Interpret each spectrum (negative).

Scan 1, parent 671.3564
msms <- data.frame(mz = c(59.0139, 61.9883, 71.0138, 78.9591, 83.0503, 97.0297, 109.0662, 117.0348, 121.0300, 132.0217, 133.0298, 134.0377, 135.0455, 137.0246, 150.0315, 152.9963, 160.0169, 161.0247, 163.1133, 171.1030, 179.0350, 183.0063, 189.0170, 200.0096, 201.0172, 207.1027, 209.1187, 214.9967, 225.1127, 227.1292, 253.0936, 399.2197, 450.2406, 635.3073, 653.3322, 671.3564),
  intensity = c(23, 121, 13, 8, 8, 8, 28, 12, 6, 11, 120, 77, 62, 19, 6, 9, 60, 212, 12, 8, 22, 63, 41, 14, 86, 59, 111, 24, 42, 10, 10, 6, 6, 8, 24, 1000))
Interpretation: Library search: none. No confident formula. By mass alone: 163.1133 C11H15O-, 109.0662 C7H9O-, 71.0138 C3H3O2-, 59.0139 C2H3O2-. Energy setting: 27.5.

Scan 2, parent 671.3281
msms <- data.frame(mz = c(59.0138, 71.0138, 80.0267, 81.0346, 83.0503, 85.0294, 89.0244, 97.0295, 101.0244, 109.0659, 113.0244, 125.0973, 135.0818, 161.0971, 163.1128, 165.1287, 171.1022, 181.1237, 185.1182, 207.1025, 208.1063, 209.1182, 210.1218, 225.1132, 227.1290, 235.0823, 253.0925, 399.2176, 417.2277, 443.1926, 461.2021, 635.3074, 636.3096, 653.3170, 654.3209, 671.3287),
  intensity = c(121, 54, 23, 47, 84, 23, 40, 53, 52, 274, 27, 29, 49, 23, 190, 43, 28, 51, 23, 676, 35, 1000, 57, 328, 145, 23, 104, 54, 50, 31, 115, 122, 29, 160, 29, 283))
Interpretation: C33H51O14-; most likely C33H52O14 as [M-H]-. No structure assigned. Energy setting: 27.5.
Annotated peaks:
671.3287 = C33H51O14- precursor
635.3074 = C33H47O12- loss of 2 H2O
399.2176 = C24H31O5-
253.0925 = C9H17O8-
227.1290 = C12H19O4-
225.1132 = C12H17O4-
209.1182 = C12H17O3-
207.1025 = C12H15O3-
181.1237 = C11H17O2-
165.1287 = C11H17O-
163.1128 = C11H15O-
135.0818 = C9H11O-
109.0659 = C7H9O-
101.0244 = C4H5O3-
97.0295 = C5H5O2-
89.0244 = C3H5O3-
83.0503 = C5H7O-
81.0346 = C5H5O-
71.0138 = C3H3O2-
59.0138 = C2H3O2-

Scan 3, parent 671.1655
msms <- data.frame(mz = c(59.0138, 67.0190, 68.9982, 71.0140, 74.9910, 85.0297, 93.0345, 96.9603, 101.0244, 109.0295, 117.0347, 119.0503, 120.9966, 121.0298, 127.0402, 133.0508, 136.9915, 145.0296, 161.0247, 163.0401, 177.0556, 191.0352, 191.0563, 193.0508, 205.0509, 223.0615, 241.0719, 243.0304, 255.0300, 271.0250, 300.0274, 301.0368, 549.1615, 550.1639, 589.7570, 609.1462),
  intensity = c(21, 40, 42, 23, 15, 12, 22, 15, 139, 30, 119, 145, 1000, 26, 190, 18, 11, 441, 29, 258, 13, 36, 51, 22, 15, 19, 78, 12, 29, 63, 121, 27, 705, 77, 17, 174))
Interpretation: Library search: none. Formula candidates: C29H35O16S- 0.12. By mass alone: 127.0402 C6H7O3-, 101.0244 C4H5O3-. Energy setting: 27.5.

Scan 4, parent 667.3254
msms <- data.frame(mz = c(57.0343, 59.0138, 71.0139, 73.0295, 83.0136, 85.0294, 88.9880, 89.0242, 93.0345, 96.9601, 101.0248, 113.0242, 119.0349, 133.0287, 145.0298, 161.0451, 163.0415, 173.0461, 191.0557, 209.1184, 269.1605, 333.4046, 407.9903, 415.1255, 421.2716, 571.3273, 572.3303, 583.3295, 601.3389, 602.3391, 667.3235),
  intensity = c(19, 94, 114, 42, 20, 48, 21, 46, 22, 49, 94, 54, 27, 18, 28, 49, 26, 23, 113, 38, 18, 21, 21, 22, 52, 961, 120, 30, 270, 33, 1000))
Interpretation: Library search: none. No confident formula. By mass alone: 113.0242 C5H5O3-, 101.0248 C4H5O3-, 71.0139 C3H3O2-, 59.0138 C2H3O2-. Energy setting: 27.5.

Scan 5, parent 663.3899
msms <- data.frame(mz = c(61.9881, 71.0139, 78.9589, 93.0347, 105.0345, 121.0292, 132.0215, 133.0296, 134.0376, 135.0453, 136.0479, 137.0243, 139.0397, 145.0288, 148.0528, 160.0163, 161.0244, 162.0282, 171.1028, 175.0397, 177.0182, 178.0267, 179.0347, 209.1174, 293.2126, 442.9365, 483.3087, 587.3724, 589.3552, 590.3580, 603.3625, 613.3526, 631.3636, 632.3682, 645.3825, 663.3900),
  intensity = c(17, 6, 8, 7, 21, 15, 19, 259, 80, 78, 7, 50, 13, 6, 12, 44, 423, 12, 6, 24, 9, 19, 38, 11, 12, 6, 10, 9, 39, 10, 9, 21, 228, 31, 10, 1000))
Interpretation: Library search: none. No confident formula. Precursor loses CH4O to 631.3636. By mass alone: 137.0243 C7H5O3-. Energy setting: 27.5.

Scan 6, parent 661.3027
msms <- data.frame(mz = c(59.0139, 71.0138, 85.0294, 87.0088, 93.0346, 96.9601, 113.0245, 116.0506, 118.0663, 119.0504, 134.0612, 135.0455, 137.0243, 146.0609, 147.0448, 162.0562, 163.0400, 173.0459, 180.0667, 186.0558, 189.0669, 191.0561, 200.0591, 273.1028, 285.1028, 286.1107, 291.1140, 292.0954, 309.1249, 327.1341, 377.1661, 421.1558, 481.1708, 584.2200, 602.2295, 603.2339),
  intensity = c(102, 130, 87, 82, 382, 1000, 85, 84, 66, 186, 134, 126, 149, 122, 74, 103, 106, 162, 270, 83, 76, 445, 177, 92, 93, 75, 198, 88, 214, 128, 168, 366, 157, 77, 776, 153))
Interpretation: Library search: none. No confident formula. Precursor loses C3H9N to 602.2295. By mass alone: 173.0459 C7H9O5-, 137.0243 C7H5O3-, 118.0663 C8H8N-, 116.0506 C8H6N-, 113.0245 C5H5O3-, 93.0346 C6H5O-, 87.0088 C3H3O3-, 85.0294 C4H5O2-, 71.0138 C3H3O2-, 59.0139 C2H3O2-. Energy setting: 27.5.

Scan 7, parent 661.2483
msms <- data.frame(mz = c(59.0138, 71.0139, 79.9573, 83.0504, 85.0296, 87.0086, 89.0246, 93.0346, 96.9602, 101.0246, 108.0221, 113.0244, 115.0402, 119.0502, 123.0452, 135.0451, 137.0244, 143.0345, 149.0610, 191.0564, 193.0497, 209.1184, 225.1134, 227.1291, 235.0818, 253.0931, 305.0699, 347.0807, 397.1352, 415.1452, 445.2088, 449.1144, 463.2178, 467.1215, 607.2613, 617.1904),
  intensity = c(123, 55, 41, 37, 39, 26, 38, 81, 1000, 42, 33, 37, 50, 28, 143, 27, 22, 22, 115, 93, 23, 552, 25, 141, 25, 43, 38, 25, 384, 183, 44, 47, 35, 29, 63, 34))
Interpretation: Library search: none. No confident formula. By mass alone: 123.0452 C7H7O2-, 93.0346 C6H5O-, 71.0139 C3H3O2-, 59.0138 C2H3O2-. Energy setting: 27.5.

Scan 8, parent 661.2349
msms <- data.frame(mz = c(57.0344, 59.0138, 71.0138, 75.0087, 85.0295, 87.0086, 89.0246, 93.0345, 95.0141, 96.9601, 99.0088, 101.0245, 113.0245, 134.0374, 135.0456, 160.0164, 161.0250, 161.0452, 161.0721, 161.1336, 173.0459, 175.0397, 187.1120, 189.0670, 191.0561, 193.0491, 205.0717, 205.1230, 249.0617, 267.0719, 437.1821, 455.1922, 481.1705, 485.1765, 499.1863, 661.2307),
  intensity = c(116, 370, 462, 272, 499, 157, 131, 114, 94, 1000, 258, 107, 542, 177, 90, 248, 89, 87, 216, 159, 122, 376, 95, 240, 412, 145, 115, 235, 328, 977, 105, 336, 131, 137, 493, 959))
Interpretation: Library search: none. No confident formula. By mass alone: 173.0459 C7H9O5-, 161.1336 C12H17-, 161.0721 C9H9N2O-, 113.0245 C5H5O3-, 101.0245 C4H5O3-, 99.0088 C4H3O3-, 95.0141 C5H3O2-, 93.0345 C6H5O-, 89.0246 C3H5O3-, 87.0086 C3H3O3-, 85.0295 C4H5O2-, 75.0087 C2H3O3-, 71.0138 C3H3O2-, 59.0138 C2H3O2-, 57.0344 C3H5O-. Energy setting: 27.5.

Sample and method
Source given for the study: Gardenia jasminoides
Instrument: Q Exactive
Title: Reference metabolome of Gardenia jasminoides, several tissues, redundant spectra removed
